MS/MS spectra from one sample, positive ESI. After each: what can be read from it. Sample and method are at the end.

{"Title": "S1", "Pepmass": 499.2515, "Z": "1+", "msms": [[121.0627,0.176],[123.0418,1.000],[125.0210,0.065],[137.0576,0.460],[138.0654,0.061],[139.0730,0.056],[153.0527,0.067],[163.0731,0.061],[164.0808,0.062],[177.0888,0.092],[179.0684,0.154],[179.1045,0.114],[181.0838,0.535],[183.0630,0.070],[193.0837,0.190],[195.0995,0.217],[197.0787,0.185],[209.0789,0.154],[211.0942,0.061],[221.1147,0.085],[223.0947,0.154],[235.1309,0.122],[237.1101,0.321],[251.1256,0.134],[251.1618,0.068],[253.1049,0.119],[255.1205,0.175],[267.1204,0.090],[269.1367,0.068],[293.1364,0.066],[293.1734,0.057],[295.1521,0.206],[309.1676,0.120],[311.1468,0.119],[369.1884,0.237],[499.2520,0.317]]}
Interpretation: Tentative composition C23H40NaO10+. A better scan would help confirm this. Eluted at 10.7 min.
Fragment ions: 499.2520 C23H40NaO10+ (precursor); 369.1884 C17H30NaO7+ (loss of C6H10O3); 311.1468 C14H24NaO6+ (loss of C9H16O4); 309.1676 C15H26NaO5+ (loss of C8H14O5); 295.1521 C14H24NaO5+; 293.1364 C14H22NaO5+; 269.1367 C12H22NaO5+; 267.1204 C12H20NaO5+; 255.1205 C11H20NaO5+; 253.1049 C11H18NaO5+; 251.1618 C13H24NaO3+; 251.1256 C12H20NaO4+; 237.1101 C11H18NaO4+; 235.1309 C12H20NaO3+; 223.0947 C10H16NaO4+; 221.1147 C11H18NaO3+; 211.0942 C9H16NaO4+; 209.0789 C9H14NaO4+; 197.0787 C8H14NaO4+; 195.0995 C9H16NaO3+; 193.0837 C9H14NaO3+; 183.0630 C7H12NaO4+; 181.0838 C8H14NaO3+; 179.1045 C9H16NaO2+; 179.0684 C8H12NaO3+; 177.0888 C9H14NaO2+; 163.0731 C8H12NaO2+; 153.0527 C6H10NaO3+; 139.0730 C6H12NaO2+; 137.0576 C6H10NaO2+; 125.0210 C4H6NaO3+; 121.0627 C6H10NaO+

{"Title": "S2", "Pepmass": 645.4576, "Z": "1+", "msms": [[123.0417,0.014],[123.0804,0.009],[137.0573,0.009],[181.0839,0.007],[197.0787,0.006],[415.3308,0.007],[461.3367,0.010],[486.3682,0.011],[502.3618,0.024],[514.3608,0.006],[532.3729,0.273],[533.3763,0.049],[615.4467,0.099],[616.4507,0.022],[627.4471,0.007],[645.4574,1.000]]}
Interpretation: Tentative composition C34H62N4NaO6+. A better scan would help confirm this. Eluted at 8.4 min.
Fragment ions: 645.4574 C34H62N4NaO6+ (precursor); 615.4467 C33H60N4NaO5+ (loss of CH2O)

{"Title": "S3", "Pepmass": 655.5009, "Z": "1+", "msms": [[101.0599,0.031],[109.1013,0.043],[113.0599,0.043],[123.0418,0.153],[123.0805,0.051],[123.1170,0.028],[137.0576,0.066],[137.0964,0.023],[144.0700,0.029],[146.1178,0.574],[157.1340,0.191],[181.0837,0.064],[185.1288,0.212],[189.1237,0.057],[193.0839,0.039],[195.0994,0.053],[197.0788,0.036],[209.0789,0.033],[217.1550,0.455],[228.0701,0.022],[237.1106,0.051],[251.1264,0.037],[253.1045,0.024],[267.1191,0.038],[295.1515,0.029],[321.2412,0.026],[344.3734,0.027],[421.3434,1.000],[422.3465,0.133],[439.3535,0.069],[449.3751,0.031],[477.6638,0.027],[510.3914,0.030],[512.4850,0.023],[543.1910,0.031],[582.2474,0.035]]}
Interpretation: Small ions: 157.1340 C8H17N2O+, 146.1178 C7H16NO2+. Formula: undetermined. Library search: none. Eluted at 8.4 min.

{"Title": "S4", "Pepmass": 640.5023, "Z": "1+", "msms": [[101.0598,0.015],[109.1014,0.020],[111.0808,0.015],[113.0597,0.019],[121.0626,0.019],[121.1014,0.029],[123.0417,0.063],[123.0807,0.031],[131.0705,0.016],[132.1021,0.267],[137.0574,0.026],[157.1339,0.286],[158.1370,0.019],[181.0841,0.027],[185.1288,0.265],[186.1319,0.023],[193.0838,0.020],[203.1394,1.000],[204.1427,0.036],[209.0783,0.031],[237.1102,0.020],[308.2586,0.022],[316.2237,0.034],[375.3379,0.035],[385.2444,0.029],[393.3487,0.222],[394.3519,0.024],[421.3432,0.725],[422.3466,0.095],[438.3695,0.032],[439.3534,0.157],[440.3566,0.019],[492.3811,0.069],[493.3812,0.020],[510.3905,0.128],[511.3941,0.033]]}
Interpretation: Small ions: 157.1339 C8H17N2O+, 132.1021 C6H14NO2+. Formula: undetermined. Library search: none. Eluted at 8.4 min.

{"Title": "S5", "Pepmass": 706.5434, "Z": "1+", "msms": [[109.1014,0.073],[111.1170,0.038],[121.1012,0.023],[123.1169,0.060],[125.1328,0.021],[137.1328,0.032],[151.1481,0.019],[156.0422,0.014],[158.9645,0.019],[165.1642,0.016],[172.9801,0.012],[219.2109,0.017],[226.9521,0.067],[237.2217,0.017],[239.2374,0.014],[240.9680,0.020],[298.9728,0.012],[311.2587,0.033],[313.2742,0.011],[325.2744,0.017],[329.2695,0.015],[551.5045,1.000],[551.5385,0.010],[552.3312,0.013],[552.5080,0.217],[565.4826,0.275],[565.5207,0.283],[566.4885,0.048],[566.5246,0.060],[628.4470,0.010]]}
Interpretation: Small ions: 123.1169 C9H15+, 109.1014 C8H13+. Formula: undetermined. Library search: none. Eluted at 10.8 min.

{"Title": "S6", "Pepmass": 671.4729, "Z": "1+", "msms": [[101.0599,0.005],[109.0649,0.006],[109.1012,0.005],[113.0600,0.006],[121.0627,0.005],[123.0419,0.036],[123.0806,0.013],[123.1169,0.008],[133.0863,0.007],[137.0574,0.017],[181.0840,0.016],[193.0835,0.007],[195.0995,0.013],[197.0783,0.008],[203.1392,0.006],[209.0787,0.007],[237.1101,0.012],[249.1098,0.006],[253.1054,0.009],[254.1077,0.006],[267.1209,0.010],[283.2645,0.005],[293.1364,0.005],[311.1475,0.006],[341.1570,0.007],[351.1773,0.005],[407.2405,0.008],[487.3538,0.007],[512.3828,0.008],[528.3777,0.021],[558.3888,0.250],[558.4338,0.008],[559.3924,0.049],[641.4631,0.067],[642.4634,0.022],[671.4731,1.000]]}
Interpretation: Tentative composition C36H64N4NaO6+. Eluted at 8.4 min.
Fragment ions: 671.4731 C36H64N4NaO6+ (precursor); 641.4631 C35H62N4NaO5+ (loss of CH2O); 195.0995 C9H16NaO3+; 181.0840 C8H14NaO3+; 137.0574 C6H10NaO2+; 123.0806 C8H11O+

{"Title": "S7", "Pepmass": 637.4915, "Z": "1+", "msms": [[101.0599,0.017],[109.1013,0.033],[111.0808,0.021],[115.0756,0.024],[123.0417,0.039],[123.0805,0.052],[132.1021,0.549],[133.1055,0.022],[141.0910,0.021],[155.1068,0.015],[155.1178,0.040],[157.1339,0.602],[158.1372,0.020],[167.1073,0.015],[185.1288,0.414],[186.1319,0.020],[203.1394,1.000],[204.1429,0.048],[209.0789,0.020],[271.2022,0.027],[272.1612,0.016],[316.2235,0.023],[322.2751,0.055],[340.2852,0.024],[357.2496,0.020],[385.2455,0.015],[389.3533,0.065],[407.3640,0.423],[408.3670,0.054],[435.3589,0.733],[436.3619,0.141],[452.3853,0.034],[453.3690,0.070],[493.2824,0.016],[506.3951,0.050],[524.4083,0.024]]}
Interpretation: Tentative composition C35H65N4O6+. Eluted at 8.5 min.
Fragment ions: 506.3951 C29H52N3O4+ (loss of C6H13NO2); 453.3690 C26H49N2O4+ (loss of C9H16N2O2); 435.3589 C26H47N2O3+; 407.3640 C25H47N2O2+; 389.3533 C25H45N2O+; 322.2751 C20H36NO2+; 203.1394 C9H19N2O3+; 185.1288 C9H17N2O2+; 157.1339 C8H17N2O+; 155.1178 C8H15N2O+; 132.1021 C6H14NO2+; 123.0805 C8H11O+

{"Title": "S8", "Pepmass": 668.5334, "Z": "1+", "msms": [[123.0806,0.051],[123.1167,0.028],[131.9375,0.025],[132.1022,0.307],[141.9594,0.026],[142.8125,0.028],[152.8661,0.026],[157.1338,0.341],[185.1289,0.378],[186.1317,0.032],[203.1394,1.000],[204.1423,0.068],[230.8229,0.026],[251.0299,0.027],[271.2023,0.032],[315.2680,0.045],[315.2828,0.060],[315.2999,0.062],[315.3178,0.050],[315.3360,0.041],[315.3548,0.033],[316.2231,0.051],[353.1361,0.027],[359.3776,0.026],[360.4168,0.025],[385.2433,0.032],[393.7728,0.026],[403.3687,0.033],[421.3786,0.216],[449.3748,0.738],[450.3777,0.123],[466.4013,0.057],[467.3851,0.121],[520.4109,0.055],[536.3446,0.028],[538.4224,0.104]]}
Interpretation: Small ions: 157.1338 C8H17N2O+, 132.1022 C6H14NO2+, 123.0806 C8H11O+. Formula: undetermined. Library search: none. Eluted at 8.7 min.

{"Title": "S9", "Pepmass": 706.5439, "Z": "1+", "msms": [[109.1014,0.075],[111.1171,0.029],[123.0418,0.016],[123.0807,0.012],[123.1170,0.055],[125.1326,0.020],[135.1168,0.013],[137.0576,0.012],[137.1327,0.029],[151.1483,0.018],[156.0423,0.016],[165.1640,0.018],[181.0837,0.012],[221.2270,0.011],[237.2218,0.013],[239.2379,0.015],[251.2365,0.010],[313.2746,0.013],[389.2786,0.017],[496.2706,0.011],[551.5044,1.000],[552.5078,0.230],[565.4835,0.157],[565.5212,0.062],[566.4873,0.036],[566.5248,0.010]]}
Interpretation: Small ions: 123.1170 C9H15+, 109.1014 C8H13+. Formula: undetermined. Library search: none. Eluted at 8.4 min.

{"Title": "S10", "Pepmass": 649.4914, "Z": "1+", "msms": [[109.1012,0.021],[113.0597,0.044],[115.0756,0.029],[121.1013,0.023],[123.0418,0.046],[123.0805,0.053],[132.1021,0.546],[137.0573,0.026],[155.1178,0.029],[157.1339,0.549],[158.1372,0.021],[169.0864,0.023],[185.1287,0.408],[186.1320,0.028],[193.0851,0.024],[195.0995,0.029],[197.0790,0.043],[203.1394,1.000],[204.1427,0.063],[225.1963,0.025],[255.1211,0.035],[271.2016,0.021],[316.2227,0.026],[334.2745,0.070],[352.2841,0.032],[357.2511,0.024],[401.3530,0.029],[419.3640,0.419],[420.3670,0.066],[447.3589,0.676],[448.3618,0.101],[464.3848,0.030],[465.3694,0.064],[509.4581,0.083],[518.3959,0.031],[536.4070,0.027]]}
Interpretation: Small ions: 157.1339 C8H17N2O+, 132.1021 C6H14NO2+, 123.0805 C8H11O+. Formula: undetermined. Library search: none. Eluted at 8.4 min.

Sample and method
Organism or sample type: Streptomyces sp.
Mass spectrometer: Q Exactive
Preparation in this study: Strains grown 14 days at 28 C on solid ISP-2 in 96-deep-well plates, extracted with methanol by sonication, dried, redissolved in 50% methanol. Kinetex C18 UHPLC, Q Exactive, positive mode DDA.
Sample metadata: material: culture extract; method: C18 reversed phase, positive mode DDA, Q Exactive; medium: ISP-2 agar; extract: methanol; time: 14 days
Project: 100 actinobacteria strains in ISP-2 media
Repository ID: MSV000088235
